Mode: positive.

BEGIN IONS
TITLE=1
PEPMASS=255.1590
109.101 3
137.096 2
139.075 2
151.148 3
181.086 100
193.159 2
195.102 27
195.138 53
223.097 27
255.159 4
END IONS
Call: C14H23O4+; most likely C14H22O4 as [M+H]+. No structure assigned.
Fragment ions: 181.086 C10H13O3+ (loss of C4H10O); 195.102 C11H15O3+ (loss of C3H8O); 195.138 C12H19O2+ (loss of C2H4O2); 255.159 C14H23O4+ (precursor)

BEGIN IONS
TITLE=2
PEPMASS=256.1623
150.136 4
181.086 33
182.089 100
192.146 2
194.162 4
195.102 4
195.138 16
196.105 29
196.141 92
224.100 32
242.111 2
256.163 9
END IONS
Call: Composition C14H23O4+; not identified further. What was isolated is the M+1 isotope of that ion.

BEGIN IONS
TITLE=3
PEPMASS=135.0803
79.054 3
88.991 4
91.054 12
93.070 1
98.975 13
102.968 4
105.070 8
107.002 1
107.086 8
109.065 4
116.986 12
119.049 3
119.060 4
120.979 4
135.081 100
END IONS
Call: Tentative composition C9H11O+.

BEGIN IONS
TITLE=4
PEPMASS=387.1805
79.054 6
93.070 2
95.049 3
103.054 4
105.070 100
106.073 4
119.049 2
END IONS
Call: [M+H]+ of C22H26O6; best candidate, uncertain: Cc1ccc(C2OC3COC(c4ccc(C)cc4)OC3C(C(O)CO)O2)cc1.
Fragment ions: 79.054 C6H7+; 103.054 C8H7+; 105.070 C8H9+
Ranked candidates for C22H26O6 [M+H]+: Cc1ccc(C2OC3COC(c4ccc(C)cc4)OC3C(C(O)CO)O2)cc1, p=0.51; Cc1ccc(C2OCC(C3OC(c4ccc(C)cc4)OC3C(O)CO)O2)cc1, p=0.05; Cc1ccc(C2OCC(C(O)C(O)C3COC(c4ccc(C)cc4)O3)O2)cc1, p=0.04; other, p=0.40

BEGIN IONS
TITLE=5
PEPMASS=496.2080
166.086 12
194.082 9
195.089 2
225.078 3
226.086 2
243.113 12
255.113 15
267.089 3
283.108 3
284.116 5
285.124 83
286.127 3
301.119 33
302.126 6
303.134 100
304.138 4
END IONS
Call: Candidate ion formulas, none certain: C26H30N3O7+ 0.62. The first would be C26H29N3O7 as [M+H]+. Under C26H30N3O7+: fragments: 303.134 C16H19N2O4+, 301.119 C16H17N2O4+, 285.124 C16H17N2O3+, 255.113 C15H15N2O2+, 243.113 C14H15N2O2+, 194.082 C10H12NO3+, 166.086 C9H12NO2+.

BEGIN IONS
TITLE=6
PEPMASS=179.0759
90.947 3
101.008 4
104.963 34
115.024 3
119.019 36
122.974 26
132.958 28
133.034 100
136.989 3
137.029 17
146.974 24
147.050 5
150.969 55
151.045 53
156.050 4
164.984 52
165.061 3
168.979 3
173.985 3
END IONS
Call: Neutral losses: C2H4 to 151.045, C3H6 to 137.029, C2H6O to 133.034.

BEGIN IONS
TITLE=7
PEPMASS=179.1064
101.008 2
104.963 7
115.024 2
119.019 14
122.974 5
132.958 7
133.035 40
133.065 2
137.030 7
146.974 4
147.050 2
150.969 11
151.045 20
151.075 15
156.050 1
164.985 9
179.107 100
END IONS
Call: Tentative composition C11H15O2+.

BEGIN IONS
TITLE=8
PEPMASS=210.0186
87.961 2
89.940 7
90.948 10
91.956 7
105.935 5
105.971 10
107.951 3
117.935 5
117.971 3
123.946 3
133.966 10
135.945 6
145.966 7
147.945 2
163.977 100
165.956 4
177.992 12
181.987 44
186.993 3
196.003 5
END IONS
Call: Reads as inorganic or metal-containing ion.

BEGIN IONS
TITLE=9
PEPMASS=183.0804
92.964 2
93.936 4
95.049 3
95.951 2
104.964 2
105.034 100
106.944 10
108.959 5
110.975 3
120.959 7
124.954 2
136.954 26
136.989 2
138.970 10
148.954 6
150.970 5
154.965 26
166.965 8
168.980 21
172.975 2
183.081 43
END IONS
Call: [M+H]+ of C13H10O; best candidate, uncertain: Benzophenone, O=C(c1ccccc1)c1ccccc1. Class: Benzene and substituted derivatives.
Fragment ions: 105.034 C7H5O+ (loss of C6H6); 183.081 C13H11O+ (precursor)
Ranked candidates for C13H10O [M+H]+: Benzophenone, O=C(c1ccccc1)c1ccccc1, p=0.58; other, p=0.42

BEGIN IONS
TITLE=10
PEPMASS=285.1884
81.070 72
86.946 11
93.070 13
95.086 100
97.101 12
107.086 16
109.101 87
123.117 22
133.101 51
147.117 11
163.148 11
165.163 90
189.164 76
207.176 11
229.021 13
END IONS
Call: Low-mass fragments fit 165.163 C12H21+, 163.148 C12H19+, 123.117 C9H15+, 109.101 C8H13+, 107.086 C8H11+, 97.101 C7H13+, 95.086 C7H11+, 93.070 C7H9+, 81.070 C6H9+. Candidate ion formulas, none certain: C16H29O2S+ 0.38.

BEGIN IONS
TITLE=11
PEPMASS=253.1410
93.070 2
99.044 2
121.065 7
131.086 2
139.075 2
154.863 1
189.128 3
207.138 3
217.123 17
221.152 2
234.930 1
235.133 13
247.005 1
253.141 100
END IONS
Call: Unknown.

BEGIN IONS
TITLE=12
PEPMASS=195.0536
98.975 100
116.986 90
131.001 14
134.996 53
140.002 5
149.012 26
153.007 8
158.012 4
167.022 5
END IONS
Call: Probably not a sample metabolite as such: calcium adduct ion, CaC5H15O5+.

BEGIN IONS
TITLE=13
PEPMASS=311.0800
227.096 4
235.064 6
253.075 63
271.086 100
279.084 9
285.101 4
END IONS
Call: Reads as metal adduct ion.

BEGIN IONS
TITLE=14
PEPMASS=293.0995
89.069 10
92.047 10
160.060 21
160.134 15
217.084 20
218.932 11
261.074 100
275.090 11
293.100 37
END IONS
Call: Tentative composition C13H18NaO6+.
Fragment ions: 217.084 C11H14NaO3+ (loss of C2H4O3); 261.074 C12H14NaO5+ (loss of CH4O); 275.090 C13H16NaO5+ (loss of H2O); 293.100 C13H18NaO6+ (precursor)

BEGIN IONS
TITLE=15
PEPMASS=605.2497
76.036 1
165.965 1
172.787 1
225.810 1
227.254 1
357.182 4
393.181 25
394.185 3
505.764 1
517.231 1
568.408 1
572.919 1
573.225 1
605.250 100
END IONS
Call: Candidate ion formulas, none certain: C33H37N2O9+ 0.19.

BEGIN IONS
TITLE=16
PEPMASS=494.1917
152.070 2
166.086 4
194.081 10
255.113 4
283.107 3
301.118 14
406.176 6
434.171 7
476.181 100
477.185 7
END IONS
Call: Tentative composition C26H28N3O7+.
Fragment ions: 166.086 C9H12NO2+; 194.081 C10H12NO3+; 255.113 C15H15N2O2+; 301.118 C16H17N2O4+ (loss of C10H11NO3); 406.176 C23H24N3O4+ (loss of C3H4O3); 434.171 C24H24N3O5+ (loss of C2H4O2); 476.181 C26H26N3O6+ (loss of H2O)

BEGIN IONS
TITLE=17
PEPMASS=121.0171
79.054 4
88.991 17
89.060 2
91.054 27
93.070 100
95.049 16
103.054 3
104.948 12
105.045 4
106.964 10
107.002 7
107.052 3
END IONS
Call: Neutral losses: CH4O to 88.991.

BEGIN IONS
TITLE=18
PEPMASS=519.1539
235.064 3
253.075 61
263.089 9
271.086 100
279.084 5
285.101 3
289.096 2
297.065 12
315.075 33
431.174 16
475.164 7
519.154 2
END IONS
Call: Candidate ion formulas, none certain: C22H33O10P2+ 0.52; C23H27N4O8S+ 0.14. The first would be C22H32O10P2 as [M+H]+. Under C22H33O10P2+: assigned ions: 475.164 C21H33O8P2+, 431.174 C20H33O6P2+, 315.075 C10H21O7P2+, 297.065 C10H19O6P2+, 271.086 C9H21O5P2+, 253.075 C9H19O4P2+.

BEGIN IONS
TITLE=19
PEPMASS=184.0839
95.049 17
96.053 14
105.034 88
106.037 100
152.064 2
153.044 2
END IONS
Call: Neutral losses: C6H6 to 106.037.
